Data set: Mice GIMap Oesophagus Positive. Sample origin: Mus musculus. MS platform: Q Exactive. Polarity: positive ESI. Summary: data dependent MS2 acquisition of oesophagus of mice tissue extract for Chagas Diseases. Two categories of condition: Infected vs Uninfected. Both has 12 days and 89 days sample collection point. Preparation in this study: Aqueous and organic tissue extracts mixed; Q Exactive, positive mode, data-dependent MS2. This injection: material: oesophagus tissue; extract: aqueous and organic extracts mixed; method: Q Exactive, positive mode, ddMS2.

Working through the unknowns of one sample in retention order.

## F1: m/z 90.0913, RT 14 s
55.055 21
56.965 182
70.013 20
70.065 75
72.081 999 C4H10N+ loss of H2O
79.018 22
90.091 463 C4H12NO+ (precursor)
What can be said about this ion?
Tentatively Dimethylethanolamine, CN(C)CCO or a related isomer (C4H11NO, [M+H]+). Confidence 0.51.
Possible structures for C4H11NO [M+H]+ (probability): Dimethylethanolamine, CN(C)CCO, p=0.49; something else, p=0.51

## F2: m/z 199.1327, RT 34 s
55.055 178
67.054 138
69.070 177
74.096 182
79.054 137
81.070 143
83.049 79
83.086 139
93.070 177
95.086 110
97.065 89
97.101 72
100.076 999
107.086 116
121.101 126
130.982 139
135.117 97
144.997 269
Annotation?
Ion formula probably C11H19O3+. Some main peaks are unassigned, so the spectrum may be mixed.

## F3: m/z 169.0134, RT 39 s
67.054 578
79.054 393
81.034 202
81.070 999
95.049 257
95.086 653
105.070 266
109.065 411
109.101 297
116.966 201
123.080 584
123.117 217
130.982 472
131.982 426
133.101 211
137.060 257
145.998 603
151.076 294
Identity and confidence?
Fragments with one fitting formula: 81.034 C5H5O+.

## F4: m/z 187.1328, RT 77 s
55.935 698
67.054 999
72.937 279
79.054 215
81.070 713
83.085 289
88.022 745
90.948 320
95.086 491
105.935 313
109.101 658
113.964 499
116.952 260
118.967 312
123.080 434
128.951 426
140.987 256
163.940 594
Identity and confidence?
The ion is C10H19O3+. This scan alone may not settle the call.

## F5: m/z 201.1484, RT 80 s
57.034 257 C3H5O+ loss of C8H16O2
57.070 582 C4H9+ loss of C7H12O3
67.054 425 C5H7+ loss of C6H14O3
80.945 220
81.070 999 C6H9+ loss of C5H12O3
91.054 165 C7H7+ loss of C4H14O3
95.086 549 C7H11+ loss of C4H10O3
109.101 182 C8H13+ loss of C3H8O3
114.055 202
116.966 495
119.085 238 C9H11+ loss of C2H10O3
131.974 187
142.982 300
155.975 224
170.977 763
177.957 175
182.976 672
201.149 288 C11H21O3+ (precursor)
What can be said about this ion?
Ion formula probably C11H21O3+. The call may need more than this one scan. Confidence 0.78.

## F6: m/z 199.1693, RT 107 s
55.055 682 C4H7+ loss of C8H16O2
67.054 434 C5H7+ loss of C7H16O2
69.070 850 C5H9+ loss of C7H14O2
74.096 999
79.054 496 C6H7+ loss of C6H16O2
81.070 450 C6H9+ loss of C6H14O2
83.049 309 C5H7O+ loss of C7H16O
83.086 533 C6H11+ loss of C6H12O2
93.070 595 C7H9+ loss of C5H14O2
95.086 371 C7H11+ loss of C5H12O2
97.065 360 C6H9O+ loss of C6H14O
97.101 304 C7H13+ loss of C5H10O2
107.085 411 C8H11+ loss of C4H12O2
116.966 545
121.101 350
135.117 381 C10H15+ loss of C2H8O2
142.982 444
170.977 543
Which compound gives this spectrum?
Likely formula C12H22O2 ([M+H]+, ion C12H23O2+). Confidence 0.84.

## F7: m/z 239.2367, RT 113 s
55.055 320 C4H7+ loss of C12H24O
57.070 772 C4H9+ loss of C12H22O
67.054 597 C5H7+ loss of C11H24O
69.070 324 C5H9+ loss of C11H22O
71.086 356 C5H11+ loss of C11H20O
79.054 217 C6H7+ loss of C10H24O
81.070 724 C6H9+ loss of C10H22O
83.085 263 C6H11+ loss of C10H20O
85.101 194 C6H13+ loss of C10H18O
89.060 999
91.054 197
93.070 226 C7H9+ loss of C9H22O
95.086 715 C7H11+ loss of C9H20O
97.101 137 C7H13+ loss of C9H18O
105.070 159
109.101 398 C8H13+ loss of C8H18O
119.085 163
133.086 460
What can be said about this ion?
The ion is C16H31O+. Confidence 1.00.
Possible structures for C16H30O [M+H]+ (probability): hexadec-1-yn-3-ol, C#CC(O)CCCCCCCCCCCCC, p=0.06; hexadec-1-en-5-one, C=CCCC(=O)CCCCCCCCCCC, p=0.04; something else, p=0.90

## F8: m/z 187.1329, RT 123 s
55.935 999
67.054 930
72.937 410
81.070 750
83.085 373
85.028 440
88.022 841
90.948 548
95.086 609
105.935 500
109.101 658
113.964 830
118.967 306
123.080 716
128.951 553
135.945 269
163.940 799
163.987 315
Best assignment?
Fragments with one fitting formula: 109.101 C8H13+, 95.086 C7H11+, 85.028 C4H5O2+, 83.085 C6H11+, 81.070 C6H9+, 67.054 C5H7+.

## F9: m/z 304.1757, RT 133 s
67.054 20
69.034 101 C4H5O+
70.065 49
72.081 27
79.054 20
81.070 21
84.044 29
84.081 35
85.028 39
86.096 59
110.071 28
113.060 999 C6H9O2+ loss of C8H17NO4
120.080 33
129.102 23
139.112 41 C9H15O+ loss of C5H11NO5
148.004 157
148.060 30
304.175 31 C14H26NO6+ (precursor)
What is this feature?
Likely formula C14H22O6 ([M+NH4]+, ion C14H26NO6+). Confidence 0.88.
Possible structures for C14H22O6 [M+NH4]+ (probability): C=C(C)C(=O)OCCOCCOCCOC(=O)C(=C)C, p=0.59; something else, p=0.41

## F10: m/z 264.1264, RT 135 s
55.054 143 C4H7+
67.054 165 C5H7+ loss of C6H15NO4S
69.070 190 C5H9+ loss of C6H13NO4S
70.065 235 C4H8N+ loss of C7H14O4S
81.070 186 C6H9+ loss of C5H13NO4S
84.081 88 C5H10N+ loss of C6H12O4S
86.096 89 C5H12N+ loss of C6H10O4S
95.086 201 C7H11+ loss of C4H11NO4S
108.011 150 C2H6NO2S+ loss of C9H16O2
112.112 100 C7H14N+ loss of C4H8O4S
126.022 217 C2H8NO3S+ loss of C9H14O
138.022 93 C3H8NO3S+ loss of C8H14O
139.112 258 C9H15O+ loss of C2H7NO3S
152.037 109 C4H10NO3S+ loss of C7H12O
164.038 212 C5H10NO3S+ loss of C6H12O
220.100 509 C9H18NO3S+ loss of C2H4O
236.131 275 C10H22NO3S+ loss of CO
264.127 999 C11H22NO4S+ (precursor)
Identity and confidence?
Likely formula C11H21NO4S ([M+H]+, ion C11H22NO4S+). Confidence 0.71.

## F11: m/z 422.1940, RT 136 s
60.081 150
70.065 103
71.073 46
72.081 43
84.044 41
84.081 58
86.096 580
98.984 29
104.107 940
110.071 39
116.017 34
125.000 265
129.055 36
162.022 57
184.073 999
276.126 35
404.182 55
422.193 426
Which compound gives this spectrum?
Fragments with one fitting formula: 104.107 C5H14NO+, 86.096 C5H12N+, 84.081 C5H10N+, 70.065 C4H8N+, 60.081 C3H10N+. Possible markers: 104.107 (choline).

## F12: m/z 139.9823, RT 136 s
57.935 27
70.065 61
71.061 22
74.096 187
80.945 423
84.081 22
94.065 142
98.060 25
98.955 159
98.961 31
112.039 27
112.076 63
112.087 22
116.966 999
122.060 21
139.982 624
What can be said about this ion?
Likely inorganic or metal-containing ion. Confidence 0.80.

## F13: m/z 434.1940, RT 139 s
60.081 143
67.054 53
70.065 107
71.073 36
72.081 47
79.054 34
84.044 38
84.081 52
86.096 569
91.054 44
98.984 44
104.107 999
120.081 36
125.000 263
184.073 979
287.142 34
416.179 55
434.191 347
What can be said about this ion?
Fragments with one fitting formula: 104.107 C5H14NO+, 86.096 C5H12N+, 84.081 C5H10N+, 70.065 C4H8N+, 67.054 C5H7+, 60.081 C3H10N+. Possible markers: 104.107 (choline).

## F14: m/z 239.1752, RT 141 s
57.034 63 C3H5O+ loss of C10H18N2O
67.054 65 C5H7+ loss of C8H16N2O2
79.054 78 C6H7+ loss of C7H16N2O2
81.070 85 C6H9+ loss of C7H14N2O2
85.028 119 C4H5O2+ loss of C9H18N2
89.060 63
95.060 87 C5H7N2+ loss of C8H16O2
95.085 87 C7H11+ loss of C6H12N2O2
96.068 123
109.076 61 C6H9N2+ loss of C7H14O2
119.085 69 C9H11+ loss of C4H12N2O2
121.065 103 C8H9O+ loss of C5H14N2O
123.080 130 C8H11O+ loss of C5H12N2O
129.054 215
165.091 107 C10H13O2+ loss of C3H10N2
179.154 126 C11H19N2+ loss of C2H4O2
207.149 609 C12H19N2O+ loss of CH4O
239.175 999 C13H23N2O2+ (precursor)
Best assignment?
Ion formula probably C13H23N2O2+. This ion alone may not settle the call. Confidence 0.65.

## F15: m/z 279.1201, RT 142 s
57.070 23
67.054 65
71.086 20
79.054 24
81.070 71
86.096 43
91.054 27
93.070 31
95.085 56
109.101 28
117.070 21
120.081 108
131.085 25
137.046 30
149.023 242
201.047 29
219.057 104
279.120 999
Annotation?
Fragments with one fitting formula: 137.046 C5H5N4O+, 120.081 C8H10N+, 117.070 C9H9+, 109.101 C8H13+, 95.085 C7H11+, 93.070 C7H9+, 91.054 C7H7+, 86.096 C5H12N+, 81.070 C6H9+, 79.054 C6H7+, 71.086 C5H11+, 67.054 C5H7+, 57.070 C4H9+. Possible markers: 120.081 (phenylalanine immonium), 86.096 (leucine or isoleucine immonium).
